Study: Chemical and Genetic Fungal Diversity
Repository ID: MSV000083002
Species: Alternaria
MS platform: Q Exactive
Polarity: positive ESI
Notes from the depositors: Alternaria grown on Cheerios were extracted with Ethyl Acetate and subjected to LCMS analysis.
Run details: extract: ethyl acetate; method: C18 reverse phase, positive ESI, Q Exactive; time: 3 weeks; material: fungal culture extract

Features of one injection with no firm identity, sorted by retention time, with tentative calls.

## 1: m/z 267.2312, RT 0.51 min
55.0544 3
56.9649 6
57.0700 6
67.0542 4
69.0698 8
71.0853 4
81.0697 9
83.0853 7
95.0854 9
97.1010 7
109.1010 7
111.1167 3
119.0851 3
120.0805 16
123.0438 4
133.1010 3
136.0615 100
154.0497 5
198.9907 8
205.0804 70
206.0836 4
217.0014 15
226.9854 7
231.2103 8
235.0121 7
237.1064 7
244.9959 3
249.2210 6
By mass alone: 109.1010 C8H13+, 97.1010 C7H13+, 95.0854 C7H11+, 83.0853 C6H11+, 81.0697 C6H9+, 69.0698 C5H9+, 57.0700 C4H9+.

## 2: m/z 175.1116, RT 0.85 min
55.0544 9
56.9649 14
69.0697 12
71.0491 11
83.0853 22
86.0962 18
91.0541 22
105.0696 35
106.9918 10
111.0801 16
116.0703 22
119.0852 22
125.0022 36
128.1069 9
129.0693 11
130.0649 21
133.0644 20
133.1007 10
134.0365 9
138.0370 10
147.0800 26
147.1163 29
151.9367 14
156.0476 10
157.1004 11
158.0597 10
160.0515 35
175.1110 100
Losses from the precursor: CO to 147.1163, C2H4 to 147.0800, C3H6 to 133.0644, C2H6O to 129.0693. By mass alone: 157.1004 C12H13+, 147.1163 C11H15+, 133.1007 C10H13+, 130.0649 C9H8N+, 129.0693 C10H9+, 119.0852 C9H11+, 105.0696 C8H9+, 91.0541 C7H7+, 83.0853 C6H11+, 71.0491 C4H7O+, 69.0697 C5H9+, 55.0544 C4H7+. Often a marker: 130.0649 (indole methylene), 91.0541 (benzyl or tropylium); isomers are possible.

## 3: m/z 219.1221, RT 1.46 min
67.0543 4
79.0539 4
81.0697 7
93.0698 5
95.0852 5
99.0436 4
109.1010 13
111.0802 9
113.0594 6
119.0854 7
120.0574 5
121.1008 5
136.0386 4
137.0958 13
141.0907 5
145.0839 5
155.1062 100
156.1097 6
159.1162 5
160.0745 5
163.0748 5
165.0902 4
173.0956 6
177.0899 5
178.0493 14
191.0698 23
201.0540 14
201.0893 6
Likely formula C10H18O5 ([M+H]+, ion C10H19O5+). Estimated probability 0.79.
Fragment ions: 67.0543 C5H7+ | 81.0697 C6H9+ | 93.0698 C7H9+ | 95.0852 C7H11+ | 109.1010 C8H13+ | 111.0802 C7H11O+ | 113.0594 C6H9O2+ | 119.0854 C9H11+ | 137.0958 C9H13O+ loss of CH6O4 | 141.0907 C8H13O2+ loss of C2H6O3 | 155.1062 C9H15O2+ loss of CH2O2 + H2O

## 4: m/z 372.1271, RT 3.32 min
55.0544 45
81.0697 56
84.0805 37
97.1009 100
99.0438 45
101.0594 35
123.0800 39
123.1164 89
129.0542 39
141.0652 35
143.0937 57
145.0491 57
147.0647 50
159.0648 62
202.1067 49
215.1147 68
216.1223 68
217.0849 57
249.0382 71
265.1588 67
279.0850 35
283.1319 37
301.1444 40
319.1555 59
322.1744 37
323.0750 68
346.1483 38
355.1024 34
The ion is C16H22NO9+. This scan alone may not settle the call. Estimated probability 0.92.
Fragment ions: 55.0544 C4H7+ | 81.0697 C6H9+ | 97.1009 C7H13+ | 99.0438 C5H7O2+ | 101.0594 C5H9O2+ | 123.0800 C8H11O+ | 123.1164 C9H15+ | 129.0542 C6H9O3+ | 145.0491 C6H9O4+ | 147.0647 C6H11O4+ | 159.0648 C7H11O4+ | 202.1067 C9H16NO4+ | 216.1223 C10H18NO4+ | 217.0849 C13H13O3+ | 279.0850 C14H15O6+ loss of C2H7NO3 | 323.0750 C15H15O8+ loss of CH7NO | 355.1024 C16H19O9+ loss of NH3

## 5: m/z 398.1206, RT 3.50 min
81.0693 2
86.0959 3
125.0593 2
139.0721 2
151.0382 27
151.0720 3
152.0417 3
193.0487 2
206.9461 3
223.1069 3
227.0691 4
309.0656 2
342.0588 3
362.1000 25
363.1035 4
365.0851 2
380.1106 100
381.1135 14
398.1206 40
Likely formula C21H19NO7 ([M+H]+, ion C21H20NO7+). Estimated probability 0.77.
Fragment ions: 151.0382 C8H7O3+ | 227.0691 C14H11O3+ | 362.1000 C21H16NO5+ loss of 2 H2O | 380.1106 C21H18NO6+ loss of H2O | 398.1206 C21H20NO7+ precursor

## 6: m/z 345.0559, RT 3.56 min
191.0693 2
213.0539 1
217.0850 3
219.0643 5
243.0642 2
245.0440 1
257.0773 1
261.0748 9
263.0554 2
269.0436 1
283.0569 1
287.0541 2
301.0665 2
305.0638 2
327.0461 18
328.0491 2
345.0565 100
Likely formula C15H14O8 ([M+Na]+, ion C15H14NaO8+). Estimated probability 0.74.
Fragment ions: 191.0693 C11H11O3+ | 213.0539 C13H9O3+ | 217.0850 C13H13O3+ | 219.0643 C12H11O4+ | 243.0642 C14H11O4+ | 245.0440 C13H9O5+ | 257.0773 C13H14NaO4+ loss of C2O4 | 261.0748 C14H13O5+ loss of CHNaO3 | 269.0436 C15H9O5+ loss of H5NaO3 | 283.0569 C14H12NaO5+ loss of CH2O3 | 287.0541 C15H11O6+ loss of H3NaO2 | 301.0665 C14H14NaO6+ loss of CO2 | 305.0638 C15H13O7+ loss of HNaO | 327.0461 C15H12NaO7+ loss of H2O | 345.0565 C15H14NaO8+ precursor
Ranked candidates for C15H14O8 [M+Na]+: 27% COc1cc(O)c(C(=O)O)c(C2=CC(=O)OC2(C)CC(=O)O)c1 | 12% Altenuic acid IV, COc1cc(O)c(C(=O)O)c(C(=CC(=O)O)C(C)=CC(=O)O)c1 | 3% COc1cc(O)c2c(c1)C(=CC(=O)O)C(C)(CC(=O)O)OC2=O | 58% none of these

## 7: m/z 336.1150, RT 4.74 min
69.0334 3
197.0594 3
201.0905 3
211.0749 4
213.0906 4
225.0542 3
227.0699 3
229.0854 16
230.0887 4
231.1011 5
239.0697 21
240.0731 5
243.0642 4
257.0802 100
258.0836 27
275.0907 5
Ion formula probably C17H19O7+. The selected precursor is its M+1 isotope peak. Estimated probability 0.83.

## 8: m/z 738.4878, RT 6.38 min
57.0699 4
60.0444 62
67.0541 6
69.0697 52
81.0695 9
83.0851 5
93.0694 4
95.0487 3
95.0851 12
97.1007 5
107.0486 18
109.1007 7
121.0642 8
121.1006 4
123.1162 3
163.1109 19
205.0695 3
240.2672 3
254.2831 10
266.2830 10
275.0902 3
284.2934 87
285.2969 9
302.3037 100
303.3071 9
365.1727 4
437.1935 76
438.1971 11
By mass alone: 163.1109 C11H15O+, 121.0642 C8H9O+, 109.1007 C8H13+, 107.0486 C7H7O+, 97.1007 C7H13+, 95.0851 C7H11+, 83.0851 C6H11+, 81.0695 C6H9+, 69.0697 C5H9+, 67.0541 C5H7+, 60.0444 C2H6NO+. Ranked ion formulas (unconfirmed): C37H73NO11P+ 0.17.

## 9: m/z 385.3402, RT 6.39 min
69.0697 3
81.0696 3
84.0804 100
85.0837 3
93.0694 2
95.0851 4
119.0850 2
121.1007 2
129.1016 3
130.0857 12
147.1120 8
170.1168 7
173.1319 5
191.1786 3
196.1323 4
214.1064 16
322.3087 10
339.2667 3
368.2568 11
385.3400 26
Likely Ornithine-C17:0, CCCCCCCCCCCCCCCCC(=O)NC(CCCN)C(=O)O or a close isomer (C22H44N2O3, [M+H]+). Class: Carboxylic acids and derivatives. Estimated probability 0.77.
Fragment ions: 84.0804 C5H10N+ | 130.0857 C6H12NO2+ | 147.1120 C6H15N2O2+ | 170.1168 C9H16NO2+ | 173.1319 C13H17+ | 322.3087 C21H40NO+ loss of CH5NO2 | 385.3400 C22H45N2O3+ precursor

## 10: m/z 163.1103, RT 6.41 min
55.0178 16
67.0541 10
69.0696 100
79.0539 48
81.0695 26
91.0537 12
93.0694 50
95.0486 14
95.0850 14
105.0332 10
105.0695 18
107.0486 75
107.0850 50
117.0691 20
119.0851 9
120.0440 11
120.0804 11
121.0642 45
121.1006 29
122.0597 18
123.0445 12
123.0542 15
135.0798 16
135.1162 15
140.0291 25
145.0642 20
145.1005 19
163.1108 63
Losses from the precursor: H2O to 145.1005, C3H6 to 121.0642, C2H6O to 117.0691, C4H8 to 107.0486. By mass alone: 145.1005 C11H13+, 135.1162 C10H15+, 135.0798 C9H11O+, 121.0642 C8H9O+, 120.0804 C8H10N+, 119.0851 C9H11+, 117.0691 C9H9+, 107.0850 C8H11+, 107.0486 C7H7O+, 105.0695 C8H9+, 95.0850 C7H11+, 95.0486 C6H7O+, 93.0694 C7H9+, 91.0537 C7H7+, 81.0695 C6H9+, 79.0539 C6H7+, 69.0696 C5H9+, 67.0541 C5H7+, 55.0178 C3H3O+.
